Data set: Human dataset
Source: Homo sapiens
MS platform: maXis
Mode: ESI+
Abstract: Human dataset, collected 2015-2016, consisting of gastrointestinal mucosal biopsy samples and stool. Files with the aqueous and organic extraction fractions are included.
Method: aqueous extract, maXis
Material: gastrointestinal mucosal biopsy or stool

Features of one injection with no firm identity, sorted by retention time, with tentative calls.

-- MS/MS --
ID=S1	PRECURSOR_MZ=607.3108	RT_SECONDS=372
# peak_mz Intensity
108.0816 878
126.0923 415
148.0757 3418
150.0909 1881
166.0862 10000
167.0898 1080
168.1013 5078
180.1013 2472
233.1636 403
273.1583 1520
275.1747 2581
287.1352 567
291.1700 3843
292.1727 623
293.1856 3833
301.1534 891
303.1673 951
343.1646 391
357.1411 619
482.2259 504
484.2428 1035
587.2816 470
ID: Peaks explained: 293.1856 C16H25N2O3+, 291.1700 C16H23N2O3+, 168.1013 C9H14NO2+, 166.0862 C9H12NO2+. Ion formula probably C33H43N4O7+. Class: Tetrapyrroles and derivatives. Estimated probability 0.88.

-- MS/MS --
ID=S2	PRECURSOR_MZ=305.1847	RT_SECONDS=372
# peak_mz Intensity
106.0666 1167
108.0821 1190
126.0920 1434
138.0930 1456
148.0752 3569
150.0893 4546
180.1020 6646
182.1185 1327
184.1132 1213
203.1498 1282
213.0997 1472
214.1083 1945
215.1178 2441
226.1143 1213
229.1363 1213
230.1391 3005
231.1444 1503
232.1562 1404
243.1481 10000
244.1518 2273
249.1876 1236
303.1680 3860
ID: Ion formula probably C17H25N2O3+.

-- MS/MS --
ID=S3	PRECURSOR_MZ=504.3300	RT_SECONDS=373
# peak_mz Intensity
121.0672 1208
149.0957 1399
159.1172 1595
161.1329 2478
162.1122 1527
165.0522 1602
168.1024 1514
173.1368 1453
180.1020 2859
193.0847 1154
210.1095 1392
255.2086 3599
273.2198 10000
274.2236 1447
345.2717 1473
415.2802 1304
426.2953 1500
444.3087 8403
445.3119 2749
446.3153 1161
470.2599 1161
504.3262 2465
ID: Mass differences fit C2H4O2 to 444.3087. Assigned ions: 444.3087 C27H42NO4+, 273.2198 C19H29O+, 180.1020 C10H14NO2+. Ion formula probably C29H46NO6+. Estimated probability 0.88.

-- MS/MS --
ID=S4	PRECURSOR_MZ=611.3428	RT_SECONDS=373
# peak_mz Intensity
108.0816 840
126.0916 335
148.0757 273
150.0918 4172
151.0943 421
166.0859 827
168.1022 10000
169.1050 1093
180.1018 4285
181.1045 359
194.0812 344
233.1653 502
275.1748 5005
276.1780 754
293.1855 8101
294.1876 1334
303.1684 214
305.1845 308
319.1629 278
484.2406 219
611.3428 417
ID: Fragments: 293.1855 C16H25N2O3+, 168.1022 C9H14NO2+. Ion formula probably C33H47N4O7+. Estimated probability 0.85.

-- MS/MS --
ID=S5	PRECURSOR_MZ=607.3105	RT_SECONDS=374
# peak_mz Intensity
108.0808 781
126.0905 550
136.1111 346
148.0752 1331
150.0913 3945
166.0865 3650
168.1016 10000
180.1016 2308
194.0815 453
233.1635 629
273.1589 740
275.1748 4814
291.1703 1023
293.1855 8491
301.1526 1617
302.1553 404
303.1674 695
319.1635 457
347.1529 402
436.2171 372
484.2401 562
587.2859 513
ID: Likely formula C33H42N4O7 ([M+H]+, ion C33H43N4O7+). Estimated probability 0.73.

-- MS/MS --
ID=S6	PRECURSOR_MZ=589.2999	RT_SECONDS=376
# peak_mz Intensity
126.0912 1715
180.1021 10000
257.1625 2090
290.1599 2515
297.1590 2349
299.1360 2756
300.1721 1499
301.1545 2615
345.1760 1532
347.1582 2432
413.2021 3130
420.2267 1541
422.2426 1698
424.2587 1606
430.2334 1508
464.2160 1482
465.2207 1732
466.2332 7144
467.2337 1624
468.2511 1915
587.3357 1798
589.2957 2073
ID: Ion formula probably C33H41N4O6+. Estimated probability 0.57.
Possible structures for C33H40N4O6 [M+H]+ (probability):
20% C=CC1=C(C)C(CC2=NC(=Cc3[nH]c(CC4NC(=O)C(C)=C4CC)c(C)c3CCC(=O)O)C(CCC(=O)O)=C2C)NC1=O
4% CCC1=C(C)C(=Cc2[nH]c(Cc3[nH]c(C=C4NC(=O)C(C)=C4CC)c(C)c3CCC(=O)O)c(CCC(=O)O)c2C)NC1=O
76% something else

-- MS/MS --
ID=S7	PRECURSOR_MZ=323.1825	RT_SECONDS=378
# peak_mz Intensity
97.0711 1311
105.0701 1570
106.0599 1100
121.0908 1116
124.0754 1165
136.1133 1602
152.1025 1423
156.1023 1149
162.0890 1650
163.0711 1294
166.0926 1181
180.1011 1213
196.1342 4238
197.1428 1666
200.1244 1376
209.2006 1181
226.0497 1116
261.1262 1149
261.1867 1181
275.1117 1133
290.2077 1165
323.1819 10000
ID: By mass alone: 156.1023 C8H14NO2+, 105.0701 C8H9+.

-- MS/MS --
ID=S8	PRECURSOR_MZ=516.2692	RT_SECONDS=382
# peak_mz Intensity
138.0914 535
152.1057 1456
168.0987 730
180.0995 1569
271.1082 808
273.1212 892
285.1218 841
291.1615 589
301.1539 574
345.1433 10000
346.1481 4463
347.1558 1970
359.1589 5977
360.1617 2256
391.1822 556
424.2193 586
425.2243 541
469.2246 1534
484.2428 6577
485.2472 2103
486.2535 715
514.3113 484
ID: Mass differences fit CH4O to 484.2428. By mass alone: 138.0914 C8H12NO+.

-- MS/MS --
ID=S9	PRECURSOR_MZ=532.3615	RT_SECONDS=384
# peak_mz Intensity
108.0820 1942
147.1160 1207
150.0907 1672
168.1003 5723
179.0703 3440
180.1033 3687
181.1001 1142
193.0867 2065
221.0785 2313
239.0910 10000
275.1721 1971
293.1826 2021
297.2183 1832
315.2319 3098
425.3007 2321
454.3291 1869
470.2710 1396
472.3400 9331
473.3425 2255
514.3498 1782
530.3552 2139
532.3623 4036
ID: Mass differences fit C2H4O2 to 472.3400. By mass alone: 147.1160 C11H15+.

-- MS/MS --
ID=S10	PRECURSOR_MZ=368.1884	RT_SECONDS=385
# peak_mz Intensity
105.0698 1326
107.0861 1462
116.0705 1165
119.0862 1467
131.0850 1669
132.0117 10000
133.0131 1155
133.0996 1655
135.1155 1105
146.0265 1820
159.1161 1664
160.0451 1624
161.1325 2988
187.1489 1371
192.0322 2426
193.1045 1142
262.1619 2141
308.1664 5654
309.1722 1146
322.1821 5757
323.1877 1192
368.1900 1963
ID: Likely formula C19H29NO4S ([M+H]+, ion C19H30NO4S+). Estimated probability 0.88.

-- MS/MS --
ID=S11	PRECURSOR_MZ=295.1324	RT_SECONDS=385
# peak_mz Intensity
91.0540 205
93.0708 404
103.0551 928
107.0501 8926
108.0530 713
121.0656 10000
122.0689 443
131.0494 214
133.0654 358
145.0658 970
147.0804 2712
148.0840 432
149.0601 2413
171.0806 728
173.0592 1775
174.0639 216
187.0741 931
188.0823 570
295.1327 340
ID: Likely formula C19H18O3 ([M+H]+, ion C19H19O3+). Estimated probability 0.73.

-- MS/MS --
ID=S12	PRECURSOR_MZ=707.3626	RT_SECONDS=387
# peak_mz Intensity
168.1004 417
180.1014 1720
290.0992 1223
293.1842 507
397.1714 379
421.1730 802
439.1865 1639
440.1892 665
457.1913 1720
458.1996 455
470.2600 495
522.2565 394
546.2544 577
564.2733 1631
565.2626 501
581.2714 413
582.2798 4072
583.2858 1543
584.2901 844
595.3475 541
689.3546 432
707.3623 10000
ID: Mass differences fit H2O to 689.3546. Formula candidates: C38H51N4O9+, score 0.13.

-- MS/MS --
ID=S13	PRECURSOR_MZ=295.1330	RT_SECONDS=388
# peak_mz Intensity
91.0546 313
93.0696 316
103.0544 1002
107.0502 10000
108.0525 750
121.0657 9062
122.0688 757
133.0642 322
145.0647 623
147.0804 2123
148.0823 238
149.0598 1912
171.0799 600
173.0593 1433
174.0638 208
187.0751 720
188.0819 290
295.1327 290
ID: Likely formula C19H18O3 ([M+H]+, ion C19H19O3+). Estimated probability 0.73.

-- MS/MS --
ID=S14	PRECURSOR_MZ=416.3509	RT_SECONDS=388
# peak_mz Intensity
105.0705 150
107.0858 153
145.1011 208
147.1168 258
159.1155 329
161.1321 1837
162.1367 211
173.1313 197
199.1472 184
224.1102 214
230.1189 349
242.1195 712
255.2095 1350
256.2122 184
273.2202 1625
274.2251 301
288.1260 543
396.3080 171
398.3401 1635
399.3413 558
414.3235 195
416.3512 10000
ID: Mass differences fit H2O to 398.3401. [M+H]+ of C27H45NO2, probably Tomatidine, CC1CCC2(NC1)OC1CC3C4CCC5CC(O)CCC5(C)C4CCC3(C)C1C2C. Estimated probability 0.86.
Possible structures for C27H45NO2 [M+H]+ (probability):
86% Tomatidine, CC1CCC2(NC1)OC1CC3C4CCC5CC(O)CCC5(C)C4CCC3(C)C1C2C
14% something else

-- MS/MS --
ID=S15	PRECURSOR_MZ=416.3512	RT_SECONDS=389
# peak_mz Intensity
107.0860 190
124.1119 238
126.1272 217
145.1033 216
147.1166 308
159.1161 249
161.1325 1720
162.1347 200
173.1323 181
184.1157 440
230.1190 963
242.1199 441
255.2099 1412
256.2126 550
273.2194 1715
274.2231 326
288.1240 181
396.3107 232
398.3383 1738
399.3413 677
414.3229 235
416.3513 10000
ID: Composition C27H46NO2+; not identified further. A better scan would help confirm this.

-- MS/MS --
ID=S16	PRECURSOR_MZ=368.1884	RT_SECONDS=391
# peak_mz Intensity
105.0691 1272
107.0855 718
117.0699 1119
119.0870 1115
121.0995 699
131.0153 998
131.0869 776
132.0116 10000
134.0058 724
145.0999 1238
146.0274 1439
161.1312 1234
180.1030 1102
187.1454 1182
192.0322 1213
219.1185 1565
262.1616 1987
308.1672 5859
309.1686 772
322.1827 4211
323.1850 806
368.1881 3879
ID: Mass differences fit CH2O2 to 322.1827, C2H4O2 to 308.1672. Likely formula C19H29NO4S ([M+H]+, ion C19H30NO4S+). Estimated probability 0.90.

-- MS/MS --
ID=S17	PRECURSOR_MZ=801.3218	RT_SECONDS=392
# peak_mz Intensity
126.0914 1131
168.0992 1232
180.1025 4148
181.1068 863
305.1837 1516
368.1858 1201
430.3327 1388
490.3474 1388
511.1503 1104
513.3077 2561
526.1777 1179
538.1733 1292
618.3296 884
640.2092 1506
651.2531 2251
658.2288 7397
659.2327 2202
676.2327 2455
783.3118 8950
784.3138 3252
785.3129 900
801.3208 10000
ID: Mass differences fit H2O to 783.3118. By mass alone: 126.0914 C7H12NO+.

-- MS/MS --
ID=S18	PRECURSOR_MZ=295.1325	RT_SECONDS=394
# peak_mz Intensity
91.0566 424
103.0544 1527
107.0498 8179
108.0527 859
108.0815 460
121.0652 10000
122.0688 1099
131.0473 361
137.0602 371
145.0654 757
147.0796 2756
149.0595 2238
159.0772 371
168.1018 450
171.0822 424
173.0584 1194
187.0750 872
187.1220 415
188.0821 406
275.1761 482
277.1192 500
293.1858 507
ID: Fragments: 121.0652 C8H9O+, 107.0498 C7H7O+. Likely formula C19H18O3 ([M+H]+, ion C19H19O3+). Estimated probability 0.72.

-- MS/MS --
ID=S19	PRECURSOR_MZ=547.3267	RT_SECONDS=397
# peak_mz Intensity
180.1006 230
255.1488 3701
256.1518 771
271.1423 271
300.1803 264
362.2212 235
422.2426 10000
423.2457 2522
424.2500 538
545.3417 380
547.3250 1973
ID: Likely formula C32H42N4O4 ([M+H]+, ion C32H43N4O4+). Estimated probability 0.80.

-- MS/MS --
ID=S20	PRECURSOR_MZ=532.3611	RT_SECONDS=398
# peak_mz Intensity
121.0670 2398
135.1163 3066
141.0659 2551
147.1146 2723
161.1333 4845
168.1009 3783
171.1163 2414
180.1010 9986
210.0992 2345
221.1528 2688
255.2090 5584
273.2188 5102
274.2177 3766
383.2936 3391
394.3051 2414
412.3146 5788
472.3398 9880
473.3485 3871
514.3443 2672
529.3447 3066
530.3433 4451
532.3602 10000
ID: Mass differences fit C2H4O2 to 472.3398. Ion formula probably C31H50NO6+.

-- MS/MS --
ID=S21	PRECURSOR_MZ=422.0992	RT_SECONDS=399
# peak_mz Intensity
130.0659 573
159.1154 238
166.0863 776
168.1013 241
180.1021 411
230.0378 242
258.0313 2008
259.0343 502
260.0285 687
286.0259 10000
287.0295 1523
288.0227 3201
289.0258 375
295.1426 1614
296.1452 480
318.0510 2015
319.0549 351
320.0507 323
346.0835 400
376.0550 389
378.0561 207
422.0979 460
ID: Peaks explained: 318.0510 C16H13ClNO4+, 286.0259 C15H9ClNO3+, 258.0313 C14H9ClNO2+. [M+H]+ of C20H20ClNO7, probably O-Des[2-aminoethyl]-O-carboxymethyl dehydroamlodipine, CCOC(=O)c1c(COCC(=O)O)nc(C)c(C(=O)OC)c1-c1ccccc1Cl. Class: Benzene and substituted derivatives. Estimated probability 0.85.
Possible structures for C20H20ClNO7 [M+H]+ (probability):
85% O-Des[2-aminoethyl]-O-carboxymethyl dehydroamlodipine, CCOC(=O)c1c(COCC(=O)O)nc(C)c(C(=O)OC)c1-c1ccccc1Cl
15% something else

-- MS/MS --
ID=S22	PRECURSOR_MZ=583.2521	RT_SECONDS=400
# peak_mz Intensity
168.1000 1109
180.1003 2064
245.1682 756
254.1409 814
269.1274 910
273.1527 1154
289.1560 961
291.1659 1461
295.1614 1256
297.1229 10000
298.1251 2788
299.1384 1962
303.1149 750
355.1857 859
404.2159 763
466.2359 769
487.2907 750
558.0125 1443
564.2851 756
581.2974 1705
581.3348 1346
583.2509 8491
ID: Likely formula C33H34N4O6 ([M+H]+, ion C33H35N4O6+). Estimated probability 0.77.
Possible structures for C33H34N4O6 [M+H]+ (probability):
6% C=CC1=C(C)C(=O)NC1=Cc1[nH]c(Cc2[nH]c3c(c2CCC(=O)O)C(C)C2=C(C=C)C(=O)NC2=C3)c(CCC(=O)O)c1C
4% COc1cn2c(c(Cc3c4n(cc(OC)c3=O)-c3c(ccnc3CC(C)C)C4O)c1=O)C(=O)c1ccnc(CC(C)C)c1-2 (in silico)
90% something else
